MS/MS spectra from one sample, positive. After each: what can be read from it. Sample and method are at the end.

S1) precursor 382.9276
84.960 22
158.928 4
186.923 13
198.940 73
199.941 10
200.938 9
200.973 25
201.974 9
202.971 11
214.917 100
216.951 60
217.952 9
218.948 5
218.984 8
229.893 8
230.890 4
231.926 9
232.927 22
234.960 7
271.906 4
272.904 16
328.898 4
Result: Likely inorganic or metal-containing ion. Observed at 56 s.

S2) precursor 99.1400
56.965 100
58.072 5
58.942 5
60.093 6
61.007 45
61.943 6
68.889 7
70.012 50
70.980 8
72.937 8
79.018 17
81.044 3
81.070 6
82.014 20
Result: No confident match or formula. Observed at 69 s.

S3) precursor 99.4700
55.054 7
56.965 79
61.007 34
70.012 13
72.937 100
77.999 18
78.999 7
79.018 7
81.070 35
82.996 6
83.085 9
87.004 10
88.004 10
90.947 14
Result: Unassigned. Observed at 41 s.

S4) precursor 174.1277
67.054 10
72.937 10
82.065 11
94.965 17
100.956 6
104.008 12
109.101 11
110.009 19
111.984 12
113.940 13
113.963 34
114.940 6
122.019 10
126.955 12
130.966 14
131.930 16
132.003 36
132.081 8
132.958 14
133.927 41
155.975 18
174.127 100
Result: Precursor loses C3H6 to 132.081. Best ion formula, uncertain: C12H16N+. This spectrum alone may not be enough to confirm it. Some main peaks are unassigned, so the spectrum may be mixed. Observed at 49 s.

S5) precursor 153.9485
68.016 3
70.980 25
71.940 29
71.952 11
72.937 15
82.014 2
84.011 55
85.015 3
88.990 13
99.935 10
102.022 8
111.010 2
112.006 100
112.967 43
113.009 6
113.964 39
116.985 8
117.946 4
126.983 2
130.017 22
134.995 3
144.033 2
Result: Likely inorganic or metal-containing ion. A better scan would help confirm this. Observed at 61 s.

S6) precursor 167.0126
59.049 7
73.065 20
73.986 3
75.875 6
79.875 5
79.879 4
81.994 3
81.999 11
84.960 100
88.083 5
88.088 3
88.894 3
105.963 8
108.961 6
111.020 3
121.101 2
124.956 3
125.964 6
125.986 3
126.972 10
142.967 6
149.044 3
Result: No annotation. Observed at 46 s.

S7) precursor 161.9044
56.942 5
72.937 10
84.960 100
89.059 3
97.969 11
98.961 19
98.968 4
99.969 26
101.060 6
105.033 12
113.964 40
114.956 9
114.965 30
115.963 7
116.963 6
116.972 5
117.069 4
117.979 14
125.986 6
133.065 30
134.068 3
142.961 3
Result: Likely inorganic or metal-containing ion. Observed at 47 s.

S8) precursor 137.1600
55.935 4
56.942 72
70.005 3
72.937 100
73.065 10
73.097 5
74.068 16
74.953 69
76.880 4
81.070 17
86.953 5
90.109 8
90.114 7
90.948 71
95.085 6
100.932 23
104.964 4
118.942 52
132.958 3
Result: Unknown. Observed at 40 s.

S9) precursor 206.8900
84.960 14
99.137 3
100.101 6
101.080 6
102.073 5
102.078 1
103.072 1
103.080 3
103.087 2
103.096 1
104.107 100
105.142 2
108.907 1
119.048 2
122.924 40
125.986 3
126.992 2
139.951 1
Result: Likely inorganic or metal-containing ion. A better scan would help confirm this. Observed at 67 s.

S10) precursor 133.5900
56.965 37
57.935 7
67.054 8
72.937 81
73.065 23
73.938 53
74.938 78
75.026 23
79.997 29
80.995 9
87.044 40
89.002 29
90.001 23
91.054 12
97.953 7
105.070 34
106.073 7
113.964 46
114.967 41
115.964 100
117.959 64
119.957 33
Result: Likely inorganic or metal-containing ion. Observed at 38 s.

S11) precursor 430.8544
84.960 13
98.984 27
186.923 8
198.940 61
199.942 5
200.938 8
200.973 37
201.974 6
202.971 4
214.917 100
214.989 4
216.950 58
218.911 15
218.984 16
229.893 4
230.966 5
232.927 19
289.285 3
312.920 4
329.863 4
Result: Likely inorganic or metal-containing ion. Observed at 60 s.

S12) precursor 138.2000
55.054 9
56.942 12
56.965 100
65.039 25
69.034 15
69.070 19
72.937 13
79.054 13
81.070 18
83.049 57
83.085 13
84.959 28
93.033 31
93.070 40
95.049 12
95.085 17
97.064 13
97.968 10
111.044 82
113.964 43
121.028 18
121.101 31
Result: No confident match or formula. Observed at 6 s.

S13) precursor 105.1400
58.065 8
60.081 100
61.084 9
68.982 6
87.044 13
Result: Low-mass fragments fit 60.081 C3H10N+. Observed at 69 s.

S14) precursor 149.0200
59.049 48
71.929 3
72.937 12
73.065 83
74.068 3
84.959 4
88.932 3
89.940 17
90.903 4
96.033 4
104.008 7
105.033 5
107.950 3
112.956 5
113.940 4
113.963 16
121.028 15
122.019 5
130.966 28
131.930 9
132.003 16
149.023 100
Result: No annotation. Observed at 34 s.

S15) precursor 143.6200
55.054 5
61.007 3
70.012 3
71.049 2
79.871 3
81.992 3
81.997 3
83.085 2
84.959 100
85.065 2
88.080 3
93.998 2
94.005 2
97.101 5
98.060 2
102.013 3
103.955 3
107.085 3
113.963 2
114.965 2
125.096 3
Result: No confident match or formula. Observed at 32 s.

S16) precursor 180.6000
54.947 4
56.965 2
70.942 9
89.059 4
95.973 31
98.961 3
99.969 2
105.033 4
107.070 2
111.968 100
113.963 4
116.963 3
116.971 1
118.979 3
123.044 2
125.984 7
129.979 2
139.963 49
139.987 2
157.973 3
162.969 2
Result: Likely inorganic or metal-containing ion. Observed at 41 s.

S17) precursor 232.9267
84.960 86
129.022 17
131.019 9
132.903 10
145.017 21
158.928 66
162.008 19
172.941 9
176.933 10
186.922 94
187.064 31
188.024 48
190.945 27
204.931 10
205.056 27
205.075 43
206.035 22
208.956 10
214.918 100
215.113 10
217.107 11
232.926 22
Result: Likely inorganic or metal-containing ion. Observed at 62 s.

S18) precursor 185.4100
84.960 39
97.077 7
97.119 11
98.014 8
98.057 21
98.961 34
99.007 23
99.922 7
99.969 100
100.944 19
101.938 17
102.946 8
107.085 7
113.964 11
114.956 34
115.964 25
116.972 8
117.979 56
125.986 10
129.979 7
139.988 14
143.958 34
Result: Not annotated. Observed at 41 s.

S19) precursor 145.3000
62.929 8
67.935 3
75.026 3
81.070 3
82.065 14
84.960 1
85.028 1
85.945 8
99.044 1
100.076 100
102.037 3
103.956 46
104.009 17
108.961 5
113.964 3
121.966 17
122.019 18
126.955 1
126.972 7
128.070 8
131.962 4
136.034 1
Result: Unknown. Observed at 36 s.

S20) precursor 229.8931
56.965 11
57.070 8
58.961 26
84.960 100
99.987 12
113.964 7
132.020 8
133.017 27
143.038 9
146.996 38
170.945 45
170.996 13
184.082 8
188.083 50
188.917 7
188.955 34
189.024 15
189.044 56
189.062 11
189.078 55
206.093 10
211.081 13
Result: Not annotated. Observed at 57 s.

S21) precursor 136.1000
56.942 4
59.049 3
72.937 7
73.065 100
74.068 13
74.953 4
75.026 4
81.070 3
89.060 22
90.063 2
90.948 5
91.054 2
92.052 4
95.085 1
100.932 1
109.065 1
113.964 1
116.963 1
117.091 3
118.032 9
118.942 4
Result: Not annotated. Observed at 7 s.

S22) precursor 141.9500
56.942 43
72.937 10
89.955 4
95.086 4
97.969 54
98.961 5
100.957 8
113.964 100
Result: Likely inorganic or metal-containing ion. Observed at 43 s.

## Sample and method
Organisms in the study include: Bacteria, Fungi
Mass spectrometer: Q Exactive Plus
Study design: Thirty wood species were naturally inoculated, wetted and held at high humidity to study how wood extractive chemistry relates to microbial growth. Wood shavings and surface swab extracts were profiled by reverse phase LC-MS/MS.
Method: reverse phase LC-MS/MS, Q Exactive Plus
Material: wood shavings extract
Extract: 50% methanol soak
Project: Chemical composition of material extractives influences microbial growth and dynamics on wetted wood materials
Tags: metabolomics, built environment, wood
